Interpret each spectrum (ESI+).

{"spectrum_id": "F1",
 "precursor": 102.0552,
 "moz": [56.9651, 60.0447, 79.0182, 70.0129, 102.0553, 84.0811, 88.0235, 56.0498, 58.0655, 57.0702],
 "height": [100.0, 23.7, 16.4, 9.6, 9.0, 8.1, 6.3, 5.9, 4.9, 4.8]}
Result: Tentative composition C4H8NO2+. Much of the strong signal is not assigned to this ion. Retention time: 390 s.

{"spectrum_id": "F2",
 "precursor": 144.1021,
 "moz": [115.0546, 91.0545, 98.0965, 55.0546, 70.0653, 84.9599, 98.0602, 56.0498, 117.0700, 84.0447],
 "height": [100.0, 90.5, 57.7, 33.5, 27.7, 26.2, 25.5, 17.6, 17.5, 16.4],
 "ion": ["", "C7H7+ (loss of 2 H2O + NH3)", "C6H12N+ (loss of CH2O2)", "C4H7+ (loss of C3H7NO2)", "C4H8N+ (loss of C3H6O2)", "", "C5H8NO+ (loss of C2H6O)", "C3H6N+ (loss of C4H8O2)", "", "C4H6NO+ (loss of C3H8O)"]}
Result: The ion is C7H14NO2+. Retention time: 392 s.

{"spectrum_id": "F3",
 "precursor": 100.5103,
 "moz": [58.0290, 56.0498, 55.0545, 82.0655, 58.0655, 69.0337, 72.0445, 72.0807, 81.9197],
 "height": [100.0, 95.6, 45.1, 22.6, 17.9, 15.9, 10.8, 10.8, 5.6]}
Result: Unassigned. Retention time: 392 s.

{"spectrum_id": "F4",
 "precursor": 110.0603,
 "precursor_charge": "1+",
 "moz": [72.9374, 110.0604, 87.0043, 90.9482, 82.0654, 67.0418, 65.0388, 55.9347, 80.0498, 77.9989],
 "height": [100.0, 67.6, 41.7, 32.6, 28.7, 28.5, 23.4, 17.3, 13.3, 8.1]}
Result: Tentative composition C6H8NO+. Much of the strong signal is not assigned to this ion. Retention time: 393 s.

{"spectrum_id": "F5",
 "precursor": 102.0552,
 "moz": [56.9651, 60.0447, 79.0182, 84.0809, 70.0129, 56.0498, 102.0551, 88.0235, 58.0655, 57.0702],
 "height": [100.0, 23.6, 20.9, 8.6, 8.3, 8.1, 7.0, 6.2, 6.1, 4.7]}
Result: Tentative composition C4H8NO2+. Much of the strong signal is not assigned to this ion. Retention time: 397 s.

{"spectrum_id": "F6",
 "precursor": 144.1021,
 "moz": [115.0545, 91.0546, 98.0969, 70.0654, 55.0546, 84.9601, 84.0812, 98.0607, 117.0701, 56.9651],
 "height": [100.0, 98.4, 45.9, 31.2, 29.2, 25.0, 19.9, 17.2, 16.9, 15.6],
 "ion": ["", "C7H7+ (loss of 2 H2O + NH3)", "C6H12N+ (loss of CH2O2)", "C4H8N+ (loss of C3H6O2)", "C4H7+ (loss of C3H7NO2)", "", "C5H10N+ (loss of C2H4O2)", "C5H8NO+ (loss of C2H6O)", "", ""]}
Result: The ion is C7H14NO2+. Retention time: 398 s.

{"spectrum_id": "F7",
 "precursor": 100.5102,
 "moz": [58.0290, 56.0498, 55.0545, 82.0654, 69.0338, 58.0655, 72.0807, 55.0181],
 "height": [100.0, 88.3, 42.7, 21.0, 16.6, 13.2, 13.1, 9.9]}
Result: Not annotated. Retention time: 399 s.

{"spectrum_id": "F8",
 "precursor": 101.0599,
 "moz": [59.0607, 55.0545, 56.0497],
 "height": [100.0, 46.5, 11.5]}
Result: C5H9O2+; most likely C5H8O2 as [M+H]+. No structure assigned. Much of the strong signal is not assigned to this ion. Retention time: 401 s.

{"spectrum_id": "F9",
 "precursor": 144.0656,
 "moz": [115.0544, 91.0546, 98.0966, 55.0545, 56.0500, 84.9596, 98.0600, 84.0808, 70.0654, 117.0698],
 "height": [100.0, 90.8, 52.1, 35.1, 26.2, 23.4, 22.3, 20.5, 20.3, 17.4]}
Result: Tentative composition C6H10NO3+. Retention time: 402 s.

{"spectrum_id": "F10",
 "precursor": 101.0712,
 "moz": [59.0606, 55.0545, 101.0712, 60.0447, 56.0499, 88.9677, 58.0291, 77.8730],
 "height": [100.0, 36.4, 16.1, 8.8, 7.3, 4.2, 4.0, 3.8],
 "ion": ["C2H7N2+ (loss of C2H2O)", "", "C4H9N2O+ (precursor)", "C2H6NO+ (loss of C2H3N)", "C3H6N+ (loss of CH3NO)", "", "", ""]}
Result: C4H9N2O+; most likely C4H8N2O as [M+H]+. No structure assigned. Likely class: Carboxylic acids and derivatives. Retention time: 403 s.
Chance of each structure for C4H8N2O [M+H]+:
- 0.19 N-(1-aminoethylidene)acetamide, CC(=O)N=C(C)N
- 0.05 N-(methyliminomethyl)acetamide, CN=CNC(C)=O
- 0.76 other

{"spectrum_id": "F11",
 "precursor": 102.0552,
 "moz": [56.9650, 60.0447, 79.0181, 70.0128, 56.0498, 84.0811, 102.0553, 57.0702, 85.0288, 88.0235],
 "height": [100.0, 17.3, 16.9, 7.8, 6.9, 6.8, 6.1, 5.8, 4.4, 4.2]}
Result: Tentative composition C4H8NO2+. Much of the strong signal is not assigned to this ion. Retention time: 403 s.

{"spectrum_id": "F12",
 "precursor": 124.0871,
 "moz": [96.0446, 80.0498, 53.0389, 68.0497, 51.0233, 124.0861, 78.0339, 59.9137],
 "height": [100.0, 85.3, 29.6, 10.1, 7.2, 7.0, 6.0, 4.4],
 "ion": ["", "C5H6N+ (loss of CH4N2)", "C4H5+ (loss of C2H5N3)", "C4H6N+ (loss of C2H4N2)", "C4H3+ (loss of C2H7N3)", "C6H10N3+ (precursor)", "C5H4N+ (loss of CH6N2)", ""]}
Result: C6H10N3+; most likely C6H9N3 as [M+H]+. No structure assigned. Retention time: 405 s.
Chance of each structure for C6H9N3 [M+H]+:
- 0.12 benzene-1,3,5-triamine, Nc1cc(N)cc(N)c1
- 0.05 2,5-dimethylpyrimidin-4-amine, Cc1ncc(C)c(N)n1
- 0.04 2-amino-4,6-dimethylpyrimidine, Cc1cc(C)nc(N)n1
- 0.79 other

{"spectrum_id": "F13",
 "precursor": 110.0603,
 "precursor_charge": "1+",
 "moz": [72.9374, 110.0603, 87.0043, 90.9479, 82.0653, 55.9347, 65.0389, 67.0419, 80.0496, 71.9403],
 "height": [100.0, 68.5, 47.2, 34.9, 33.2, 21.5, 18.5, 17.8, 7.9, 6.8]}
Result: Tentative composition C6H8NO+. A better scan would help confirm this. Much of the strong signal is not assigned to this ion. Retention time: 406 s.

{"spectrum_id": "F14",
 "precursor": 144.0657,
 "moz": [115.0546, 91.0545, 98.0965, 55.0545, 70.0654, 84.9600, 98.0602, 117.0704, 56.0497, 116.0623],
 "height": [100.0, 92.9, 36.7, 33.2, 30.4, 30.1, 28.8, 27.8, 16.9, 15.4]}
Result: Tentative composition C6H10NO3+. Retention time: 409 s.

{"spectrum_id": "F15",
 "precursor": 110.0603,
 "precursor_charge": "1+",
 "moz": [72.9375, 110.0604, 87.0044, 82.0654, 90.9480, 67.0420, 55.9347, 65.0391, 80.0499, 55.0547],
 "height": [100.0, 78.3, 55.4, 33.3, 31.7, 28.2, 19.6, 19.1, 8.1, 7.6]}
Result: Tentative composition C6H8NO+. Much of the strong signal is not assigned to this ion. Retention time: 412 s.

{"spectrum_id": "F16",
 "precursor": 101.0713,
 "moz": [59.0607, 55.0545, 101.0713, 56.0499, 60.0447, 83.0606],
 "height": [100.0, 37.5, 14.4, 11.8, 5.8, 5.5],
 "ion": ["C2H7N2+ (loss of C2H2O)", "", "C4H9N2O+ (precursor)", "C3H6N+ (loss of CH3NO)", "C2H6NO+ (loss of C2H3N)", "C4H7N2+ (loss of H2O)"]}
Result: C4H9N2O+; most likely C4H8N2O as [M+H]+. No structure assigned. Retention time: 415 s.

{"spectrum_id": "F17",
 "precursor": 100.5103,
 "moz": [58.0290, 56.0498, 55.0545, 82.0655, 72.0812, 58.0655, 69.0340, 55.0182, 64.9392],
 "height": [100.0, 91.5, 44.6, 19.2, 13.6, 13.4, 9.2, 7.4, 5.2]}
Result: Not annotated. Retention time: 415 s.

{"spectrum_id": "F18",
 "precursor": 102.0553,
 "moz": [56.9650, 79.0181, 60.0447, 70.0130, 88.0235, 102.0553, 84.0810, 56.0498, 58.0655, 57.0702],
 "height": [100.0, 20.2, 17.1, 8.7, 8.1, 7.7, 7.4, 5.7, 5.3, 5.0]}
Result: Tentative composition C4H8NO2+. Much of the strong signal is not assigned to this ion. Retention time: 417 s.

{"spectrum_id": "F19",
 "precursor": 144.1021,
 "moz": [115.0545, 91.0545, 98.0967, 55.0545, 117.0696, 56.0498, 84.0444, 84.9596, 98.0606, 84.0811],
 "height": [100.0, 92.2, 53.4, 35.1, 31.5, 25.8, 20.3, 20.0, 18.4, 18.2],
 "ion": ["", "C7H7+ (loss of 2 H2O + NH3)", "C6H12N+ (loss of CH2O2)", "C4H7+ (loss of C3H7NO2)", "", "C3H6N+ (loss of C4H8O2)", "C4H6NO+ (loss of C3H8O)", "", "C5H8NO+ (loss of C2H6O)", "C5H10N+ (loss of C2H4O2)"]}
Result: The ion is C7H14NO2+. Retention time: 418 s.

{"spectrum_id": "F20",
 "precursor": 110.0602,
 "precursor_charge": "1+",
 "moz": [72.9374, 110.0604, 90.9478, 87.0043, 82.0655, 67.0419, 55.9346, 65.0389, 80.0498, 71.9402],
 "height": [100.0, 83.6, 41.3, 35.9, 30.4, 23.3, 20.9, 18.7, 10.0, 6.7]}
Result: Tentative composition C6H8NO+. Much of the strong signal is not assigned to this ion. Retention time: 418 s.

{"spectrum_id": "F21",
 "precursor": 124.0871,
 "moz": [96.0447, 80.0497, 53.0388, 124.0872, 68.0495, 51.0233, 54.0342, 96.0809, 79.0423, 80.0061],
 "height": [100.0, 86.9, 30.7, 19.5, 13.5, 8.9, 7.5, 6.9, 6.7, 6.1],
 "ion": ["", "C5H6N+ (loss of CH4N2)", "C4H5+ (loss of C2H5N3)", "C6H10N3+ (precursor)", "C4H6N+ (loss of C2H4N2)", "C4H3+ (loss of C2H7N3)", "C3H4N+ (loss of C3H6N2)", "", "", ""]}
Result: C6H10N3+; most likely C6H9N3 as [M+H]+. No structure assigned. Retention time: 419 s.
Chance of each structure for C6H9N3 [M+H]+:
- 0.12 benzene-1,3,5-triamine, Nc1cc(N)cc(N)c1
- 0.05 2,5-dimethylpyrimidin-4-amine, Cc1ncc(C)c(N)n1
- 0.04 2-amino-4,6-dimethylpyrimidine, Cc1cc(C)nc(N)n1
- 0.79 other

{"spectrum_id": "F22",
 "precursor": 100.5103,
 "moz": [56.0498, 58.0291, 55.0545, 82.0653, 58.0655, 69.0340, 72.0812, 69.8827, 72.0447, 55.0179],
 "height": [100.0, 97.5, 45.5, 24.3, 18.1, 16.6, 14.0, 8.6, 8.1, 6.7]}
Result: No confident match or formula. Retention time: 422 s.

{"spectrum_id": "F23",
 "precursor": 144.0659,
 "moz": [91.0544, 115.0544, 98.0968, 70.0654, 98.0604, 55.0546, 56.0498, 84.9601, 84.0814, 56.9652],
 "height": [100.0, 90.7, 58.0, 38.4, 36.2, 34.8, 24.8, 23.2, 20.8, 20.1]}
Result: Tentative composition C6H10NO3+. Retention time: 422 s.

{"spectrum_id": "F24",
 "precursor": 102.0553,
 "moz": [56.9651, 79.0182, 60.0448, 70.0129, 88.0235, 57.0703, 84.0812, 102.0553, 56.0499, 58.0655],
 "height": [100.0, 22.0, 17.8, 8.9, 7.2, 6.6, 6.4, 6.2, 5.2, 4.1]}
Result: Tentative composition C4H8NO2+. Much of the strong signal is not assigned to this ion. Retention time: 423 s.

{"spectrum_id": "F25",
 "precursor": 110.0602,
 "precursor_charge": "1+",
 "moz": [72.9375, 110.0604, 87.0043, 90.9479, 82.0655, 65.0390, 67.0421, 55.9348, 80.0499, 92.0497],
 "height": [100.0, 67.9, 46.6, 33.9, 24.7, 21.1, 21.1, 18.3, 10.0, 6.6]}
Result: Tentative composition C6H8NO+. Much of the strong signal is not assigned to this ion. Retention time: 424 s.

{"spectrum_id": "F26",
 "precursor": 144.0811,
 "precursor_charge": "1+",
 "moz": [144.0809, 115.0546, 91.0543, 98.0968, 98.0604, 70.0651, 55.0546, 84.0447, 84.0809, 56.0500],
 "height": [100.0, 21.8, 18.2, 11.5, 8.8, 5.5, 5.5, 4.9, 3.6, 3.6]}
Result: The ion is C10H10N+. Retention time: 425 s.

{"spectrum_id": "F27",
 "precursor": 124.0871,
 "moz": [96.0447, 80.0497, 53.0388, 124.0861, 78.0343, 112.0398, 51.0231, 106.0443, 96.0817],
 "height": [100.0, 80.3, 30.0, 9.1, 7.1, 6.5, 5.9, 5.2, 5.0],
 "ion": ["", "C5H6N+ (loss of CH4N2)", "C4H5+ (loss of C2H5N3)", "C6H10N3+ (precursor)", "C5H4N+ (loss of CH6N2)", "", "C4H3+ (loss of C2H7N3)", "", ""]}
Result: C6H10N3+; most likely C6H9N3 as [M+H]+. No structure assigned. Retention time: 427 s.
Chance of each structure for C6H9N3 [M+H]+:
- 0.12 benzene-1,3,5-triamine, Nc1cc(N)cc(N)c1
- 0.05 2,5-dimethylpyrimidin-4-amine, Cc1ncc(C)c(N)n1
- 0.04 2-amino-4,6-dimethylpyrimidine, Cc1cc(C)nc(N)n1
- 0.79 other

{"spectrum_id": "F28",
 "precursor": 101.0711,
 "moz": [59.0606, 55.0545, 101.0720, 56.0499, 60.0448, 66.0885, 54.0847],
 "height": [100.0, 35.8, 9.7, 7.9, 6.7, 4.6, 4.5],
 "ion": ["C2H7N2+ (loss of C2H2O)", "", "C4H9N2O+ (precursor)", "C3H6N+ (loss of CH3NO)", "C2H6NO+ (loss of C2H3N)", "", ""]}
Result: C4H9N2O+; most likely C4H8N2O as [M+H]+. No structure assigned. Retention time: 428 s.

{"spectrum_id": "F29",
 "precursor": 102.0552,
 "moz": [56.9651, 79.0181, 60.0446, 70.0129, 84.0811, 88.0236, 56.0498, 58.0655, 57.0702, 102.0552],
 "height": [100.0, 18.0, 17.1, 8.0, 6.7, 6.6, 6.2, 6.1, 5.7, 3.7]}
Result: Tentative composition C4H8NO2+. Much of the strong signal is not assigned to this ion. Retention time: 429 s.

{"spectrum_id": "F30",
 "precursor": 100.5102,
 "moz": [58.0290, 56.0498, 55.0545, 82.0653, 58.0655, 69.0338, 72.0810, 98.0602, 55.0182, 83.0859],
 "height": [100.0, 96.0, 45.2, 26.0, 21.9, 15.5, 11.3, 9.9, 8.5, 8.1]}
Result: Unassigned. Retention time: 429 s.

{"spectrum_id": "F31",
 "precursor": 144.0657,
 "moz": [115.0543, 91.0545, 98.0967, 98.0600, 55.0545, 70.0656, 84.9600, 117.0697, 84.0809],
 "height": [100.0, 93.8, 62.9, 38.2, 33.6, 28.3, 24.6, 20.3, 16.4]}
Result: Tentative composition C6H10NO3+. Retention time: 429 s.

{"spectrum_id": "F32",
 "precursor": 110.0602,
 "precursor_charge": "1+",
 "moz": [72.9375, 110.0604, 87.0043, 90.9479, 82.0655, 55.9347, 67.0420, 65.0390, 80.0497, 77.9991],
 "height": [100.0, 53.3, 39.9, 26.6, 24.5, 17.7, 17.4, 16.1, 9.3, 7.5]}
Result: Tentative composition C6H8NO+. Much of the strong signal is not assigned to this ion. Retention time: 431 s.

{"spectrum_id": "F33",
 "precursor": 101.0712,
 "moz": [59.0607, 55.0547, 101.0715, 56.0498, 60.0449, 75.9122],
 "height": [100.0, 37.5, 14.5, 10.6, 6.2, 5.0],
 "ion": ["C2H7N2+ (loss of C2H2O)", "", "C4H9N2O+ (precursor)", "C3H6N+ (loss of CH3NO)", "C2H6NO+ (loss of C2H3N)", ""]}
Result: C4H9N2O+; most likely C4H8N2O as [M+H]+. No structure assigned. Retention time: 434 s.

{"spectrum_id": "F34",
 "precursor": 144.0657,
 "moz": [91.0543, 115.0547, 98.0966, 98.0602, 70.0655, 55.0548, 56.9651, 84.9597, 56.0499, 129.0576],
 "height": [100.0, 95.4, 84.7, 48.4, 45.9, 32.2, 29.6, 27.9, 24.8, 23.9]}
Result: Tentative composition C6H10NO3+. Retention time: 437 s.

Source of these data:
Instrument: Orbitrap Fusion Lumos
Study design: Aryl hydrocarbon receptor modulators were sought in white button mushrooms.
Preparation in this study: Orbitrap Fusion Lumos LC-MS/MS of authentic standards for comparison with mushroom extract.
Sample metadata: run type: standard; material: 6-methylisoquinoline
Dataset: Isolation and Identification of Aryl Hydrocarbon Receptor Modulators in White Button Mushrooms (Agaricus bisporus)
